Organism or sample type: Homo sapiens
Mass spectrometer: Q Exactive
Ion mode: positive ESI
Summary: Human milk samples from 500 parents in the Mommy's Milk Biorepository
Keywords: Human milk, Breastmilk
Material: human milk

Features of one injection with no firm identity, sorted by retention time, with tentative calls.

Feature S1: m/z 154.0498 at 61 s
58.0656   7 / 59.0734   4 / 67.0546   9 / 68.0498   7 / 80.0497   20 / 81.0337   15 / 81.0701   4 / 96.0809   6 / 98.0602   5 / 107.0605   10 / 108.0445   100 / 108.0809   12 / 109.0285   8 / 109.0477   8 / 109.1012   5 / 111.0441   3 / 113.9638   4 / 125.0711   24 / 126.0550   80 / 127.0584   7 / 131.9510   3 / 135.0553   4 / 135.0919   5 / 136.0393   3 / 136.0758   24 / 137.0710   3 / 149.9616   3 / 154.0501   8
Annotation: C7H8NO3+; most likely C7H7NO3 as [M+H]+. No structure assigned. Confidence 0.81.

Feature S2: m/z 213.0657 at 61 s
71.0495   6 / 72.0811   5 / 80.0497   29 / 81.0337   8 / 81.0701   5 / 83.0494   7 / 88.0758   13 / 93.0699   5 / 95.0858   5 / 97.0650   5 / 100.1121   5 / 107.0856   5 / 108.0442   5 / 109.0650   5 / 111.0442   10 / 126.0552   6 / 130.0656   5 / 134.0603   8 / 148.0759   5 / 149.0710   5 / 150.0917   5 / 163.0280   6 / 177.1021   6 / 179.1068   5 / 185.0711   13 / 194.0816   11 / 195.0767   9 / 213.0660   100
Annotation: Composition C12H9N2O2+; not identified further. This scan alone may not settle the call.

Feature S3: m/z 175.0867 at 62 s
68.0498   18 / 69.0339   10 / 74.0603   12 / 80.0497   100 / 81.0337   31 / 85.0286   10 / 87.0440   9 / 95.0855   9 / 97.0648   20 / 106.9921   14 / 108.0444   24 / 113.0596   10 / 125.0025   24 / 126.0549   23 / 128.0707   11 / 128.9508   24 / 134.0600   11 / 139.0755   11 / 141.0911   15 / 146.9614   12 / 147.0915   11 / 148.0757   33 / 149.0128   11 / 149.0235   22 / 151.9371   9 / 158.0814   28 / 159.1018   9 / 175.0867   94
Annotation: Best ion formula, uncertain: C10H11N2O+. Confidence 0.81.

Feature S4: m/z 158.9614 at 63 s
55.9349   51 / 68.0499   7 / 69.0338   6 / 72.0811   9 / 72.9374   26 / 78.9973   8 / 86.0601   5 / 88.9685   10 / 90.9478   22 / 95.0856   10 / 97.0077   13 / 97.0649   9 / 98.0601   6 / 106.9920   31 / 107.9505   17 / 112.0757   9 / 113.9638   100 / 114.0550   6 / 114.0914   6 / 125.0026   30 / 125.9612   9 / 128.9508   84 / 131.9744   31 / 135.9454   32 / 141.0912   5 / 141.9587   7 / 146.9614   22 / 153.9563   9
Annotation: Likely inorganic or metal-containing ion. Confidence 0.80.

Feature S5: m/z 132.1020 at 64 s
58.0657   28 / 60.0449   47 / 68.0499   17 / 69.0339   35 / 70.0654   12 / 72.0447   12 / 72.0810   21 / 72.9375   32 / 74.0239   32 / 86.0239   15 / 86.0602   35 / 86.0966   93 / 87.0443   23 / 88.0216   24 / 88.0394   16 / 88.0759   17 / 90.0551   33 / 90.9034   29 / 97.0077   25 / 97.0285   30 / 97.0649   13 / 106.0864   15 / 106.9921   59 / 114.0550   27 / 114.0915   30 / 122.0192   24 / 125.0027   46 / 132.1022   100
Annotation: C6H14NO2+; most likely C6H13NO2 as [M+H]+. No structure assigned. Confidence 0.81.

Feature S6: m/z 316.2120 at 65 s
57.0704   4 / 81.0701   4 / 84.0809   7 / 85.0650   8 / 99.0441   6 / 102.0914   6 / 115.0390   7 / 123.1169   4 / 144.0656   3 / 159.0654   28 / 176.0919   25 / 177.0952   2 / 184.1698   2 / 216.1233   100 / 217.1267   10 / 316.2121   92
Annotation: Tentatively COC(=O)CCC(=O)OCCN1C(C)(C)CC(O)CC1(C)C (C16H29NO5, [M+H]+). Confidence 0.65.
Possible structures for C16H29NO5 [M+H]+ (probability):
  COC(=O)CCC(=O)OCCN1C(C)(C)CC(O)CC1(C)C (0.65)
  C=C(CC(=O)OC)OOCCN1C(C)(C)CC(O)CC1(C)C (0.06)
  COC(=O)CCC(=O)OCCN1C(C)(C)CCC(O)C1(C)C (0.03)
  not listed (0.26)

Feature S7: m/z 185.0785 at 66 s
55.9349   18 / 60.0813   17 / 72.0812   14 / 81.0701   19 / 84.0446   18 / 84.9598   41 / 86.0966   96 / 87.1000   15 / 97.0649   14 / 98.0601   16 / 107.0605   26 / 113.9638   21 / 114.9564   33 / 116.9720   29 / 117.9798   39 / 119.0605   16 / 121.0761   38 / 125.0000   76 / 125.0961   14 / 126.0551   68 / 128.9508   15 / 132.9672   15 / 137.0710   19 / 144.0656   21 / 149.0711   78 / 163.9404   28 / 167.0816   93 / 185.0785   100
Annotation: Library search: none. No confident formula. By mass alone: 144.0656 C6H10NO3+, 137.0710 C7H9N2O+, 126.0551 C6H8NO2+, 121.0761 C7H9N2+, 107.0605 C6H7N2+.

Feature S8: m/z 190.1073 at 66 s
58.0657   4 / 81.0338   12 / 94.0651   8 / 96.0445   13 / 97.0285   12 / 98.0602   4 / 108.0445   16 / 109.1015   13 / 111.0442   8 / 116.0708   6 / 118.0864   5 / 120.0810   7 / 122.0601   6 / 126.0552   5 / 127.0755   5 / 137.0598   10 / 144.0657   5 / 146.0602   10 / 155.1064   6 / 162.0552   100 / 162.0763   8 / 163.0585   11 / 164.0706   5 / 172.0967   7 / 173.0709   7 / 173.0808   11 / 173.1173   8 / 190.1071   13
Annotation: Composition C8H16NO4+; not identified further. This scan alone may not settle the call.
